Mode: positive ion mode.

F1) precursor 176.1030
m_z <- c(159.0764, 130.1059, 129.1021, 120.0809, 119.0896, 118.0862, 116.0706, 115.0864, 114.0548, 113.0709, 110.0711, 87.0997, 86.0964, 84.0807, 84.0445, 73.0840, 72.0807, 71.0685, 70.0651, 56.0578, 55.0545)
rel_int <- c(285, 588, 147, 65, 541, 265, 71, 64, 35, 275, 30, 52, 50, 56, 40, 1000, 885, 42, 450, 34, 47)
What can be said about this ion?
Likely formula C6H13N3O3 ([M+H]+, ion C6H14N3O3+). RT 1.1 min.

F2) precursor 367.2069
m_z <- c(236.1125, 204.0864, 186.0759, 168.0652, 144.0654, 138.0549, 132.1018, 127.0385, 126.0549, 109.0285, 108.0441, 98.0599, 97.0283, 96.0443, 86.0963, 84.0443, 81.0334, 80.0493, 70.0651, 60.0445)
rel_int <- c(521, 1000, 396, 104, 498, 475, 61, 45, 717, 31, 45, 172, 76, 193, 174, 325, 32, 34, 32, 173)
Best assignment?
Likely formula C14H28N6O4 ([M+Na]+, ion C14H28N6NaO4+). Another ion of the same compound would help confirm this. Confidence 0.72. RT 1.1 min.
Annotated peaks: 60.0445 C2H6NO+; 84.0443 C4H6NO+; 86.0963 C5H12N+; 96.0443 C5H6NO+; 97.0283 C5H5O2+; 98.0599 C5H8NO+; 108.0441 C6H6NO+; 126.0549 C6H8NO2+; 127.0385 C6H7O3+; 132.1018 C6H14NO2+; 138.0549 C7H8NO2+; 144.0654 C6H10NO3+; 168.0652 C8H10NO3+ (C6H18N5NaO lost); 204.0864 C9H13N2NaO2+•; 236.1125 C8H15N5NaO2+ (C6H13NO2 lost)

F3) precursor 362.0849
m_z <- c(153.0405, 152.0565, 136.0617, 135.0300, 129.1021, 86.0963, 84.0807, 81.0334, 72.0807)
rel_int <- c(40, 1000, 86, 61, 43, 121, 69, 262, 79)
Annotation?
Likely formula C11H16N5O7P ([M+H]+, ion C11H17N5O7P+). Confidence 0.99. RT 1.1 min.
Annotated peaks: 72.0807 C4H10N+; 81.0334 C5H5O+; 84.0807 C5H10N+; 86.0963 C5H12N+; 129.1021 C6H13N2O+; 135.0300 C5H3N4O+; 136.0617 C5H6N5+; 152.0565 C5H6N5O+
Structure candidates for C11H16N5O7P [M+H]+, most likely first: COP(=O)(O)OCC1OC(n2cnc3c(=O)[nH]c(N)nc32)CC1O 0.17; COC1CC(n2cnc3c(=O)[nH]c(N)nc32)OC1COP(=O)(O)O 0.06; something else 0.77

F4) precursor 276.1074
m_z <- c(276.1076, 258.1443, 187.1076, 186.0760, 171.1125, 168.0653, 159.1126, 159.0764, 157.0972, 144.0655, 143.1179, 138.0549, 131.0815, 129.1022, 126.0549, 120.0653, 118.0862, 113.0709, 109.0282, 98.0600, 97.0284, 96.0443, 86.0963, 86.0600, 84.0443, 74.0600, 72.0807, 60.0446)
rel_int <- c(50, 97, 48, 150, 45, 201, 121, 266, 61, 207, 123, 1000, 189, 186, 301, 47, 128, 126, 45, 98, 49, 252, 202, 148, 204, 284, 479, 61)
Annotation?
[M+H-H2O]+ of C11H19NO8; best candidate, uncertain: N-Acetylmuramic Acid, CC(=O)NC1C(O)OC(CO)C(O)C1OC(C)C(=O)O. Class: Organooxygen compounds. Confidence 0.61. RT 1.1 min.
Annotated peaks: 60.0446 C2H6NO+; 72.0807 C4H10N+; 74.0600 C3H8NO+; 84.0443 C4H6NO+ (C7H12O6 lost); 86.0600 C4H8NO+ (C7H10O6 lost); 86.0963 C5H12N+ (C6H6O7 lost); 96.0443 C5H6NO+ (C6H12O6 lost); 97.0284 C5H5O2+ (C6H13NO5 lost); 98.0600 C5H8NO+ (C6H10O6 lost); 109.0282 C6H5O2+ (C5H13NO5 lost); 118.0862 C5H12NO2+ (C6H6O5 lost); 120.0653 C4H10NO3+ (C7H8O4 lost); 126.0549 C6H8NO2+ (C5H10O5 lost); 138.0549 C7H8NO2+ (C4H10O5 lost); 144.0655 C6H10NO3+ (C5H8O4 lost); 168.0653 C8H10NO3+ (C3H8O4 lost); 186.0760 C8H12NO4+ (C3H6O3 lost); 276.1076 C11H18NO7+ (precursor)
Structure candidates, most likely first: N-Acetylmuramic Acid, CC(=O)NC1C(O)OC(CO)C(O)C1OC(C)C(=O)O as [M+H-H2O]+ 0.68; CC(O)=NC1C2OCC(O2)C(O)C1OC(C)C(=O)O as [M+H]+ 0.18; something else 0.14

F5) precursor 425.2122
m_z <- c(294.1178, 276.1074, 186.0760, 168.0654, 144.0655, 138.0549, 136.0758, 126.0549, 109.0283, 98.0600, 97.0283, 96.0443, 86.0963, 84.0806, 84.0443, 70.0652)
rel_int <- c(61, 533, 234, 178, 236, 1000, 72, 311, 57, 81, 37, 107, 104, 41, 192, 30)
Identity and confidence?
[M+Na]+ of C16H30N6O6; a weak lead is aspartylleucylarginine, CC(C)CC(NC(=O)C(N)CC(=O)O)C(=O)NC(CCCN=C(N)N)C(=O)O or something close to it. Class: Polypeptides. Another ion of the same compound would help confirm this. Confidence 0.51. RT 1.1 min.
Annotated peaks: 84.0443 C4H6NO+; 84.0806 C5H10N+; 86.0963 C5H12N+; 96.0443 C5H6NO+; 98.0600 C5H8NO+; 109.0283 C6H5O2+; 126.0549 C6H8NO2+; 136.0758 C8H10NO+; 138.0549 C7H8NO2+; 144.0655 C6H10NO3+; 168.0654 C8H10NO3+; 186.0760 C8H12NO4+; 276.1074 C10H15N5NaO3+ (C6H15NO3 lost); 294.1178 C10H17N5NaO4+ (C6H13NO2 lost)

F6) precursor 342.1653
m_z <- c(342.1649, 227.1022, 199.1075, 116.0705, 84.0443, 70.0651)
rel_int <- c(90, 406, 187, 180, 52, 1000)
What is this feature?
[M+H]+ of C15H23N3O6; probably Pro-Glu-Pro, O=C(O)CCC(NC(=O)C1CCCN1)C(=O)N1CCCC1C(=O)O or a near isomer. Class: Polypeptides. Confidence 0.73. RT 1.1 min.
Annotated peaks: 70.0651 C4H8N+; 84.0443 C4H6NO+; 116.0705 C5H10NO2+; 199.1075 C9H15N2O3+ (C6H9NO3 lost); 227.1022 C10H15N2O4+ (C5H9NO2 lost); 342.1649 C15H24N3O6+ (precursor)
Structure candidates for C15H23N3O6 [M+H]+, most likely first: Pro-Glu-Pro, O=C(O)CCC(NC(=O)C1CCCN1)C(=O)N1CCCC1C(=O)O 0.73; something else 0.27

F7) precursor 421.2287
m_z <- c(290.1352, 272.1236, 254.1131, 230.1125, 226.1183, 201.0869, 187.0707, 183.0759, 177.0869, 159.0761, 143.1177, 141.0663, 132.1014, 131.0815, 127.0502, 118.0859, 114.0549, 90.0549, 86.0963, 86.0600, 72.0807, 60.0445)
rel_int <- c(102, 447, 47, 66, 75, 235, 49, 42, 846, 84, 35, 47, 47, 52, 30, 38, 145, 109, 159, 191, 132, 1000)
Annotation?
Tentative formulas, best first: C17H33N4O8+, score 0.27. Fragments with one fitting formula: 159.0761 C6H11N2O3+, 131.0815 C5H11N2O2+, 114.0549 C5H8NO2+, 90.0549 C3H8NO2+, 86.0963 C5H12N+, 86.0600 C4H8NO+, 72.0807 C4H10N+, 60.0445 C2H6NO+. RT 1.1 min.

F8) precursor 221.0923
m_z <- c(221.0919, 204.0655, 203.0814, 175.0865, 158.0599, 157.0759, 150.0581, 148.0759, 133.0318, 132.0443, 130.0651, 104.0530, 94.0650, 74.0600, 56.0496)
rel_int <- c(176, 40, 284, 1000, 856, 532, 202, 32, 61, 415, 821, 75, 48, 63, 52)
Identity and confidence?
[M+H]+ of C11H12N2O3; best candidate, uncertain: Oxindolylalanine, NC(CC1C(=O)Nc2ccccc21)C(=O)O. Confidence 0.62. RT 1.1 min.
Annotated peaks: 56.0496 C3H6N+ (C8H7NO3 lost); 74.0600 C3H8NO+ (C8H5NO2 lost); 94.0650 C6H8N+ (C5H5NO3 lost); 130.0651 C9H8N+ (C2H5NO3 lost); 132.0443 C8H6NO+ (C3H7NO2 lost); 157.0759 C10H9N2+ (CH2O2 + H2O lost); 158.0599 C10H8NO+ (CH5NO2 lost); 175.0865 C10H11N2O+ (CH2O2 lost); 203.0814 C11H11N2O2+ (H2O lost); 204.0655 C11H10NO3+ (NH3 lost); 221.0919 C11H13N2O3+ (precursor)
Structure candidates for C11H12N2O3 [M+H]+, most likely first: Oxindolylalanine, NC(CC1C(=O)Nc2ccccc21)C(=O)O 0.62; O=C(O)C1CC2c3ccccc3NOC2N1 0.04; 2-(3-amino-2-oxo-3,4-dihydro-1H-quinolin-4-yl)acetic acid, NC1C(=O)Nc2ccccc2C1CC(=O)O 0.04; O=C(O)C1CC2(O)c3ccccc3NC2N1 0.03; something else 0.27

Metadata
Organism or sample type: Mus musculus
Mass spectrometer: Q Exactive
Data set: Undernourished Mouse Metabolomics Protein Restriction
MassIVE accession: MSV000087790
